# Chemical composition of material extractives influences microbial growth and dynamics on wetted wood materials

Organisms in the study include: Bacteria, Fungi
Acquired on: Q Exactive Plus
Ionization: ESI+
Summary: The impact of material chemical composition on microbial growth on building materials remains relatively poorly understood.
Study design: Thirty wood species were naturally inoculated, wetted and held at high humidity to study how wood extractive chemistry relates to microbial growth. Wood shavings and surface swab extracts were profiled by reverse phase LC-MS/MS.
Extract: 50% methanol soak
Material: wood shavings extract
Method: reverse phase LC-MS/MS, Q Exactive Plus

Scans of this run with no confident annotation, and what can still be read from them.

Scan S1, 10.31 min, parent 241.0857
strong (>30%): 200.2006 223.0751 [C15H11O2+ (loss of H2O)] 195.0799 [C14H11O+ (loss of CH2O2)] 241.0863 [C15H13O3+ precursor]
medium (5-30%): 205.0644 [C15H9O+ (loss of 2 H2O)] 95.0854 224.0817 103.0752 199.0745 [C13H11O2+ (loss of C2H2O)]
weak (<5%): 140.0463 181.0483 141.9585 213.0897 [C14H13O2+ (loss of CO)] 167.0856 [C13H11+ (loss of C2H2O3)]
Interpretation: Likely formula C15H12O3 ([M+H]+, ion C15H13O3+).

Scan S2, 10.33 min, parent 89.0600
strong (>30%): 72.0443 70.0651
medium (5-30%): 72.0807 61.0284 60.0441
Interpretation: Precursor loses C2H4 to 61.0284. By mass alone: 61.0284 C2H5O2+, 60.0441 C2H6NO+. No confident formula. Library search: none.

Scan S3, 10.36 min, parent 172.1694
strong (>30%): 172.1692 [C10H22NO+ precursor]
medium (5-30%): 130.9664 132.0035 88.0754 [C4H10NO+ (loss of C6H12)] 109.1010 [C8H13+ (loss of C2H9NO)] 72.0442 [C3H6NO+ (loss of C7H16)]
weak (<5%): 102.0917 [C5H12NO+ (loss of C5H10)] 57.0699 [C4H9+ (loss of C6H13NO)] 67.0541 [C5H7+ (loss of C5H15NO)] 130.1591 [C8H20N+ (loss of C2H2O)] 88.0393 83.0858 [C6H11+ (loss of C4H11NO)] 155.0703 95.0855 [C7H11+ (loss of C3H11NO)]
Interpretation: Likely formula C10H21NO ([M+H]+, ion C10H22NO+).
Ranked candidates for C10H21NO [M+H]+: Decanamide, CCCCCCCCCC(N)=O 0.23; other 0.77

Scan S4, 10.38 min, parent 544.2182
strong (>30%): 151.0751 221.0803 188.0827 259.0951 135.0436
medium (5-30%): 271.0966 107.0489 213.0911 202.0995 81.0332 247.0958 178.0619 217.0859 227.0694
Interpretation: Formula candidates: C28H34NO10+ (97% of fragment height). If C28H34NO10+: peaks explained: 271.0966 C16H15O4+, 259.0951 C15H15O4+, 247.0958 C14H15O4+, 227.0694 C14H11O3+, 221.0803 C12H13O4+, 217.0859 C13H13O3+, 213.0911 C14H13O2+, 151.0751 C9H11O2+, 135.0436 C8H7O2+, 107.0489 C7H7O+, 81.0332 C5H5O+. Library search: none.

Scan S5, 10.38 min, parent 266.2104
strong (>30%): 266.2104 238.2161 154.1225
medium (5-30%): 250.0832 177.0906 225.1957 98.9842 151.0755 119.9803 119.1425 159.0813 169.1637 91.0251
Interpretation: Precursor loses CO to 238.2161. By mass alone: 154.1225 C9H16NO+. Formula candidates: C16H28NO2+ (37% of fragment height). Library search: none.

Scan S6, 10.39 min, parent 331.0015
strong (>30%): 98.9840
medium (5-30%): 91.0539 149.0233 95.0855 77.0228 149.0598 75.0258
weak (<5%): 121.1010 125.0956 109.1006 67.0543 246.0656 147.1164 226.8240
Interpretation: By mass alone: 95.0855 C7H11+, 91.0539 C7H7+, 77.0228 C2H5O3+. No confident formula. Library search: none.

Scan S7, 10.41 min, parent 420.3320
strong (>30%): 135.1166 [C10H15+] 195.1223 [C8H19O5+] 89.0596
medium (5-30%): 95.0853 [C7H11+] 121.1011 [C9H13+] 107.0853 [C8H11+] 109.1011 [C8H13+] 376.2584 133.0856 149.1322 [C11H17+] 93.0695 [C7H9+] 83.0852 [C6H11+] 153.1267 [C10H17O+] 322.1191
Interpretation: Likely formula C22H42O6 ([M+NH4]+, ion C22H46NO6+).

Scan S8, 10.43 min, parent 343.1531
strong (>30%): 75.0260 297.1118 [C18H17O4+ (loss of C2H6O)] 297.1484 [C19H21O3+ (loss of CH2O2)] 325.1432 [C20H21O4+ (loss of H2O)]
medium (5-30%): 165.0548 [C9H9O3+ (loss of C11H14O2)] 284.1049 [C17H16O4+•] 98.9840 298.1169 315.1598 [C19H23O4+ (loss of CO)] 266.1296 [C18H18O2+•] 298.1536 93.0363 163.0750 [C10H11O2+ (loss of C10H12O3)] 117.0727
Interpretation: Ion formula C20H23O5+; adduct and structure open.
Ranked candidates for C20H24O6 [M+H-H2O]+: Sculponeatin A, C=C1C(=O)C23CC1CC(O)C2C12COC4OCC(C)(CCC1OC3=O)C42 0.18; other 0.82
